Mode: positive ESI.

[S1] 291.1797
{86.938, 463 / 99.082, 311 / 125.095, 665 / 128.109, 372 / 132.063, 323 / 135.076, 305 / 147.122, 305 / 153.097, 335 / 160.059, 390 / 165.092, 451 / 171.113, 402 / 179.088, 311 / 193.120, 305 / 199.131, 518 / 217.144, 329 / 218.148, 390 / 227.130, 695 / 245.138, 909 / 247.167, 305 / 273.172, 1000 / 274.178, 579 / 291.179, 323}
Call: Best ion formula, uncertain: C14H27O6+. This scan alone may not settle the call. Some main peaks are unassigned, so the spectrum may be mixed. Retention time: 247 s.

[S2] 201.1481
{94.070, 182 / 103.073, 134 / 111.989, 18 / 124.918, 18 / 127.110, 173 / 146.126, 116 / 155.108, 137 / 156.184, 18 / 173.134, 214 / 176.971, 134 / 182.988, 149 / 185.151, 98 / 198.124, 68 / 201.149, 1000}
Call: Composition C11H21O3+; not identified further. This scan alone may not settle the call. Retention time: 254 s.

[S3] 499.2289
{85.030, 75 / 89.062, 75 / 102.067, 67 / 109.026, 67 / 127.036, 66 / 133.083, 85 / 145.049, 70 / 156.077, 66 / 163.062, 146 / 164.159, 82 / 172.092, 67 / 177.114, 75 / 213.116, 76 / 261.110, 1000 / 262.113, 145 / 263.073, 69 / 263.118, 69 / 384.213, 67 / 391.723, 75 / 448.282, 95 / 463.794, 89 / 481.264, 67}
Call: Likely formula C13H18O4 ([2M+Na]+, ion C26H36NaO8+). This ion alone may not settle the call. (p = 0.76). Retention time: 254 s.
Fragment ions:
- 263.073: C8H16NaO8+
- 145.049: C6H9O4+
- 127.036: C4H8NaO3+
- 109.026: C4H6NaO2+
- 85.030: C4H5O2+

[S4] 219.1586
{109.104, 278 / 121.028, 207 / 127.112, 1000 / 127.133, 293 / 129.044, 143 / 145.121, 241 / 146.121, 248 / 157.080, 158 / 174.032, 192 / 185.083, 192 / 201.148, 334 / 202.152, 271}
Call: A weak lead: MG 8:0, C11H22O4, [M+H]+. Retention time: 254 s.

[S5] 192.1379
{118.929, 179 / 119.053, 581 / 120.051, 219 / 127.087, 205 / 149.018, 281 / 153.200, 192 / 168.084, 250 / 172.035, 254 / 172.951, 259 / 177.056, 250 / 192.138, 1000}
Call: Composition C12H18NO+; not identified further. This scan alone may not settle the call. Some main peaks are unassigned, so the spectrum may be mixed. Retention time: 261 s.

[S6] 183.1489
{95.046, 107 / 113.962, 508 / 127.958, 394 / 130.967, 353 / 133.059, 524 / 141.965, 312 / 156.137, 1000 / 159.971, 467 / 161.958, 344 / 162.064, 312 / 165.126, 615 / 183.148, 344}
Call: Composition C10H19N2O+; not identified further. This scan alone may not settle the call. Some main peaks are unassigned, so the spectrum may be mixed. Retention time: 252 s.

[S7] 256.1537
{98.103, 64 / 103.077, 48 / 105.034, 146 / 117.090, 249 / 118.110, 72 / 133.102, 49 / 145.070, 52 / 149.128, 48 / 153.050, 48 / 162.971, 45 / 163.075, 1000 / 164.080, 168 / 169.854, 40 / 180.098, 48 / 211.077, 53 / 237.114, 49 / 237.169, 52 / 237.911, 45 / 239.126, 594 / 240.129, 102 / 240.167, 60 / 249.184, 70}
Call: Likely formula C13H18O4 ([M+NH4]+, ion C13H22NO4+). This scan alone may not settle the call. (p = 0.90). Retention time: 254 s.
Fragment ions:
- 239.126: C13H19O4+ (loss of NH3)
- 163.075: C10H11O2+ (loss of C3H11NO2)
- 133.102: C10H13+ (loss of C3H9NO4)
- 117.090: C6H13O2+ (loss of C7H9NO2)
- 105.034: C7H5O+ (loss of C6H17NO3)

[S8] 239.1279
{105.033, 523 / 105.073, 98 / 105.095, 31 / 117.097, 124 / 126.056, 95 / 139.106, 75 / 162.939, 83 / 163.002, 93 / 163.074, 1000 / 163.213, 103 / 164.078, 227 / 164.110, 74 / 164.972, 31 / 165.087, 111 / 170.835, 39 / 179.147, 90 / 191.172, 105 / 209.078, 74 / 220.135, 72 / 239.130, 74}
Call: Likely formula C13H18O4 ([M+H]+, ion C13H19O4+). Likely class: Benzene and substituted derivatives. This scan alone may not settle the call. (p = 0.93). Retention time: 248 s.
Fragment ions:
- 239.130: precursor
- 163.074: C10H11O2+ (loss of C3H8O2)
- 105.033: C7H5O+ (loss of C6H14O3)
Chance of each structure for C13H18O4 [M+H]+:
- 0.30 1-(2-hydroxypropoxy)propan-2-yl benzoate, CC(O)COCC(C)OC(=O)c1ccccc1
- 0.11 3-(3-hydroxypropoxy)propyl benzoate, O=C(OCCCOCCCO)c1ccccc1
- 0.05 2-(2-hydroxypropoxy)propyl benzoate, CC(O)COC(C)COC(=O)c1ccccc1
- 0.05 1-(1-hydroxypropan-2-yloxy)propan-2-yl benzoate, CC(CO)OCC(C)OC(=O)c1ccccc1
- 0.03 2-(1-hydroxypropan-2-yloxy)propyl benzoate, CC(CO)OC(C)COC(=O)c1ccccc1
- 0.46 something else

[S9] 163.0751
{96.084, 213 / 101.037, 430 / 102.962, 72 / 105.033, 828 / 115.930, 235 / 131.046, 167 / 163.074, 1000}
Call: Likely formula C10H10O2 ([M+H]+, ion C10H11O2+). (p = 0.72). Retention time: 249 s.
Fragment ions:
- 163.074: precursor
- 105.033: C7H5O+ (loss of C3H6O)
- 101.037: C8H5+ (loss of C2H6O2)
Chance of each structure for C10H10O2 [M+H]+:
- 0.26 1-(7-methoxycyclohepta-1,3,4,6-tetraen-1-yl)ethanone, COC1=CC=C=CC=C1C(C)=O
- 0.10 Benzoylacetone, CC(=O)CC(=O)c1ccccc1
- 0.08 [6-(2-methoxyethenyl)cyclohexa-2,4-dien-1-ylidene]methanone, COC=CC1C=CC=CC1=C=O
- 0.07 Allyl benzoate, C=CCOC(=O)c1ccccc1
- 0.05 1-methoxy-2-(2-methoxyethynyl)benzene, COC#Cc1ccccc1OC
- 0.44 something else

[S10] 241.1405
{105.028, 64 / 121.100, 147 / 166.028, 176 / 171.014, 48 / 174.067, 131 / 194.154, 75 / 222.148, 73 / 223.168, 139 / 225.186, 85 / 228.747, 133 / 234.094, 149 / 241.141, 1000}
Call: Composition C11H22NaO4+; not identified further. This ion alone may not settle the call. Retention time: 262 s.

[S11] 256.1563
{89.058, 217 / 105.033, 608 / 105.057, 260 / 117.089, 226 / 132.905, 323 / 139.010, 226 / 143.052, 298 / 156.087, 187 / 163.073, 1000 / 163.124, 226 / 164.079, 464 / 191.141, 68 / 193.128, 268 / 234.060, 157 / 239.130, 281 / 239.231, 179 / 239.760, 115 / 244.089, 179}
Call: Composition C13H22NO4+; not identified further. This scan alone may not settle the call. Some main peaks are unassigned, so the spectrum may be mixed. Retention time: 252 s.

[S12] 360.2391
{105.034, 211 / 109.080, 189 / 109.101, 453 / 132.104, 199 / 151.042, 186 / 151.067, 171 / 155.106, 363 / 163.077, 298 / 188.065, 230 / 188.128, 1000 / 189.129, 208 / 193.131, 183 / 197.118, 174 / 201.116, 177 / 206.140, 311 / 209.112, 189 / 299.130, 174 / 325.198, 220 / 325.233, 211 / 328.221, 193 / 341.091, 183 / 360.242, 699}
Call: Candidate ion formulas, none certain: C18H34NO6+ (59% of fragment height). Retention time: 260 s.

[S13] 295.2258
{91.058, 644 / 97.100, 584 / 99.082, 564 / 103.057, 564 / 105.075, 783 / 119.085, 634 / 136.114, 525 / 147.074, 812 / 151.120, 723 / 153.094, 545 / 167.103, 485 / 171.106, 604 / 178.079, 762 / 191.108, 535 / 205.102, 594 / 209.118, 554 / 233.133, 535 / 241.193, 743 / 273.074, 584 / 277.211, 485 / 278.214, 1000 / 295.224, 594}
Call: Best ion formula, uncertain: C18H31O3+. This scan alone may not settle the call. Some main peaks are unassigned, so the spectrum may be mixed. Retention time: 255 s.

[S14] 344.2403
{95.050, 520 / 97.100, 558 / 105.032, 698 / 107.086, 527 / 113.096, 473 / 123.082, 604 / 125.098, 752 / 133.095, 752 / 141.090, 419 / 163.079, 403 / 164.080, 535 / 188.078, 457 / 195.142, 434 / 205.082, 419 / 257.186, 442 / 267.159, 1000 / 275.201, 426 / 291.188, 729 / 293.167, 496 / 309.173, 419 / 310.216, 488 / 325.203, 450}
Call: Best ion formula, uncertain: C18H34NO5+. This scan alone may not settle the call. Some main peaks are unassigned, so the spectrum may be mixed. Retention time: 260 s.

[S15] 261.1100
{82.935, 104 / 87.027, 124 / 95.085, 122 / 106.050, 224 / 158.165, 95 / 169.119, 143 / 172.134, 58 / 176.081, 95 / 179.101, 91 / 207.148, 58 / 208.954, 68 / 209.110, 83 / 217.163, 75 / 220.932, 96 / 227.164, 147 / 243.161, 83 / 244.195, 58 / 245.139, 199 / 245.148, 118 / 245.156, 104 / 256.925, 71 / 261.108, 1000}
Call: Best ion formula, uncertain: C13H18NaO4+. This scan alone may not settle the call. Retention time: 251 s.

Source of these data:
Sample origin: Homo sapiens
MS platform: maXis
Material: skin swab, Face
Method: C18 positive ESI, maXis Q-TOF
Clinical group: healthy
Time: week 9
Treatment: personal products resumed
Title: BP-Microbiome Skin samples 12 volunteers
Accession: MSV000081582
